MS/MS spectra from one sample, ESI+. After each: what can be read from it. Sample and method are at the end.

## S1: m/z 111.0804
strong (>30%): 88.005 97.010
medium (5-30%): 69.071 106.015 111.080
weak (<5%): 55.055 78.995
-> Tentative composition C7H11O+. Another ion of the same compound would help confirm this. Much of the strong signal is not assigned to this ion. RT 36.5 min.

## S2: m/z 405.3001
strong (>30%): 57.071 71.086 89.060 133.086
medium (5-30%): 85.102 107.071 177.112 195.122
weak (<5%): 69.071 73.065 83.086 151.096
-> Tentative composition C25H41O4+. Confidence 0.77. RT 45.8 min.
Annotated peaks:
  m/z 151.096 C6H15O4+
  m/z 107.071 C4H11O3+
  m/z 85.102 C6H13+
  m/z 71.086 C5H11+
  m/z 57.071 C4H9+

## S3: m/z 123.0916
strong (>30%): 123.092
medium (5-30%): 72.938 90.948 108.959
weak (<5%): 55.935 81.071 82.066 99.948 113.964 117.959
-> Tentative composition C7H11N2+. The call may need more than this one scan. RT 44.7 min.

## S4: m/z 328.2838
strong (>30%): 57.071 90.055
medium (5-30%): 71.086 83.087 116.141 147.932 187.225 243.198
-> Tentatively Ala-C16:0, CCCCCCCCCCCCCCCC(=O)NC(C)C(=O)O or a related isomer (C19H37NO3, [M+H]+). Likely class: Carboxylic acids and derivatives. Confidence 0.55. RT 40.1 min.
Annotated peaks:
  m/z 90.055 C3H8NO2+
  m/z 83.087 C6H11+
  m/z 71.086 C5H11+
  m/z 57.071 C4H9+
Ranked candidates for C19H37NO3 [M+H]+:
  Ala-C16:0, CCCCCCCCCCCCCCCC(=O)NC(C)C(=O)O (0.55)
  2-[hexadecanoyl(methyl)amino]acetic acid, CCCCCCCCCCCCCCCC(=O)N(C)CC(=O)O (0.11)
  something else (0.34)

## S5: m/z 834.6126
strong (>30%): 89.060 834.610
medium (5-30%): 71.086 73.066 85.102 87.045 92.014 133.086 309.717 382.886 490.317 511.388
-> Likely formula C41H84O15 ([M+NH4]+, ion C41H88NO15+). Likely class: Organooxygen compounds. Confidence 0.79. RT 39.5 min.
Annotated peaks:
  m/z 834.610 C41H88NO15+ precursor
  m/z 133.086 C6H13O3+
  m/z 89.060 C4H9O2+
  m/z 87.045 C4H7O2+
  m/z 85.102 C6H13+
  m/z 73.066 C4H9O+
  m/z 71.086 C5H11+
Ranked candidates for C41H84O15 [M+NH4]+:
  CCCCCCCCCCCCCOCCOCCOCCOCCOCCOCCOCCOCCOCCOCCOCCOCCOCCOCCO (0.28)
  CC(C)CCCCCCCCCCOCCOCCOCCOCCOCCOCCOCCOCCOCCOCCOCCOCCOCCOCCO (0.06)
  something else (0.66)

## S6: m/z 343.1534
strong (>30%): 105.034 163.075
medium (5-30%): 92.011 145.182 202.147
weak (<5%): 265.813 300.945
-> [M+H]+ of C20H22O5; probably Di(propylene glycol) dibenzoate, CC(COCC(C)OC(=O)c1ccccc1)OC(=O)c1ccccc1 or a near isomer. Confidence 0.79. RT 34.1 min.
Annotated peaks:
  m/z 163.075 C10H11O2+
  m/z 105.034 C7H5O+
Ranked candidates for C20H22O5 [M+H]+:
  Di(propylene glycol) dibenzoate, CC(COCC(C)OC(=O)c1ccccc1)OC(=O)c1ccccc1 (0.50)
  3-(3-benzoyloxypropoxy)propyl benzoate, O=C(OCCCOCCCOC(=O)c1ccccc1)c1ccccc1 (0.13)
  2-(2-benzoyloxypropoxy)propyl benzoate, CC(COC(=O)c1ccccc1)OCC(C)OC(=O)c1ccccc1 (0.10)
  3-(2-benzoyloxypropoxy)propyl benzoate, CC(COCCCOC(=O)c1ccccc1)OC(=O)c1ccccc1 (0.08)
  something else (0.19)

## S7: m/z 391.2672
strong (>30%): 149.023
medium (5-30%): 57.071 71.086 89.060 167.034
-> Low-mass fragments fit 149.023 C8H5O3+, 89.060 C4H9O2+. Possible markers: 149.023 (phthalate). RT 37.3 min.

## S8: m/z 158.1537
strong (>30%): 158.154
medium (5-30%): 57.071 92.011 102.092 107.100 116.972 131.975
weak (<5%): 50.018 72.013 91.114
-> Likely formula C9H19NO ([M+H]+, ion C9H20NO+). RT 41.8 min.

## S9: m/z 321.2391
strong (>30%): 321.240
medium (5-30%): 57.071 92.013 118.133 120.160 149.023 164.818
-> Ion formula C18H34NaO3+; adduct and structure open. Another ion of the same compound would help confirm this. RT 38.0 min.

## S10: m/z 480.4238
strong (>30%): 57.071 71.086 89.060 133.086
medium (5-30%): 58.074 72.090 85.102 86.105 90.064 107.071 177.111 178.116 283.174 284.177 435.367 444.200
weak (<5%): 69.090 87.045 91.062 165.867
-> Likely formula C26H54O6 ([M+NH4]+, ion C26H58NO6+). Likely class: Organooxygen compounds. Confidence 0.90. RT 43.4 min.
Annotated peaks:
  m/z 107.071 C4H11O3+
  m/z 87.045 C4H7O2+
  m/z 85.102 C6H13+
  m/z 71.086 C5H11+
  m/z 57.071 C4H9+
Ranked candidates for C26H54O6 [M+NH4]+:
  2-[2-[2-[2-(2-hexadecoxyethoxy)ethoxy]ethoxy]ethoxy]ethanol, CCCCCCCCCCCCCCCCOCCOCCOCCOCCOCCO (0.46)
  something else (0.54)

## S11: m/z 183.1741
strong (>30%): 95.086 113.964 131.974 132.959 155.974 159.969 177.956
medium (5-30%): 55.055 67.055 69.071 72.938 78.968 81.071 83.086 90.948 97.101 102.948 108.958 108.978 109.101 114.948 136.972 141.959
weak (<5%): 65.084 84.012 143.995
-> Ion formula C12H23O+; adduct and structure open. Much of the strong signal is not assigned to this ion. RT 32.4 min.

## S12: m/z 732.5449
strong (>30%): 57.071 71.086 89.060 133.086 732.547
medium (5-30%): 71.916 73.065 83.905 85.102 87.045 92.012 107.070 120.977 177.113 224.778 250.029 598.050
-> Tentatively CCCCCCCCCCCCOCCOCCOCCOCCOCCOCCOCCOCCOCCOCCOCCOCCO or a related isomer (C36H74O13, [M+NH4]+). Confidence 0.55. RT 37.4 min.
Annotated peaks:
  m/z 732.547 C36H78NO13+ precursor
  m/z 177.113 C8H17O4+
  m/z 133.086 C6H13O3+
  m/z 120.977 C2HO6+
  m/z 107.070 C4H11O3+
  m/z 89.060 C4H9O2+
  m/z 87.045 C4H7O2+
  m/z 85.102 C6H13+
  m/z 73.065 C4H9O+
  m/z 71.086 C5H11+
  m/z 57.071 C4H9+
Ranked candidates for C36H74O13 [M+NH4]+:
  CCCCCCCCCCCCOCCOCCOCCOCCOCCOCCOCCOCCOCCOCCOCCOCCO (0.55)
  something else (0.45)

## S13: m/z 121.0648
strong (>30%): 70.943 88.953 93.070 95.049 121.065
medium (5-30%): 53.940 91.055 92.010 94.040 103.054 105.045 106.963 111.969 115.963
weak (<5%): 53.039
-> Ion formula C8H9O+; adduct and structure open. RT 36.9 min.

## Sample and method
MS platform: Q Exactive
Material: sewage sludge
Method: iterative inclusion list acquisition
Dataset: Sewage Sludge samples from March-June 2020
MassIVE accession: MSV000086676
